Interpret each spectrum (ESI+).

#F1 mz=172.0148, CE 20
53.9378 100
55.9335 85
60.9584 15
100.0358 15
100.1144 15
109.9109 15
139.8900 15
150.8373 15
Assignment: Likely inorganic or metal-containing ion. It comes off at 1296 s.

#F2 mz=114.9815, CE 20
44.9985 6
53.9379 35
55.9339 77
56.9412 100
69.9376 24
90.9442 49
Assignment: Likely inorganic or metal-containing ion. It comes off at 1300 s.

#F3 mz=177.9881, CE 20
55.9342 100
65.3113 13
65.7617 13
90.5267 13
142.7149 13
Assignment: Likely inorganic or metal-containing ion. A better scan would help confirm this. It comes off at 1303 s.

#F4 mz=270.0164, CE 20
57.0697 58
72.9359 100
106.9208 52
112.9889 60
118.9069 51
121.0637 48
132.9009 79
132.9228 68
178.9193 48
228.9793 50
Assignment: Likely inorganic or metal-containing ion. It comes off at 1316 s.

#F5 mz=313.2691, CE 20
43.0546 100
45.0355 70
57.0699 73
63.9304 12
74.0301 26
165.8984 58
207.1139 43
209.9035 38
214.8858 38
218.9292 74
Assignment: Best ion formula, uncertain: C19H37O3+. A better scan would help confirm this. Much of the strong signal is not assigned to this ion. It comes off at 1324 s.

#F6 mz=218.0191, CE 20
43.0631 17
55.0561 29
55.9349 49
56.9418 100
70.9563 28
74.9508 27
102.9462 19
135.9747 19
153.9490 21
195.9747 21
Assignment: Likely inorganic or metal-containing ion. It comes off at 1342 s.

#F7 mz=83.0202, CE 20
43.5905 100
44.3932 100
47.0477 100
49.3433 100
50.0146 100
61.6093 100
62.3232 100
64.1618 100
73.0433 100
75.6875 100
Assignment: Best ion formula, uncertain: CH4N2NaO+. This ion alone may not settle the call. Much of the strong signal is not assigned to this ion. It comes off at 1356 s.

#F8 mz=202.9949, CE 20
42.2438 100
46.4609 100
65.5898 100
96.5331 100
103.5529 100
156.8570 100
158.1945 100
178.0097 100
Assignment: Likely inorganic or metal-containing ion. A better scan would help confirm this. It comes off at 1365 s.

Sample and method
Sample origin: Homo sapiens
Mass spectrometer: Bruker TIMS tof MS
This injection: extract: FASP filtrate; material: urine; sample source: Urine; chromatography: Reversed phase; Bruker Intensity Solo 1.8 C18-2 (2.1 × 100 mm 1.8 μm 90 Å); factor: Metabolite peak Area
Study: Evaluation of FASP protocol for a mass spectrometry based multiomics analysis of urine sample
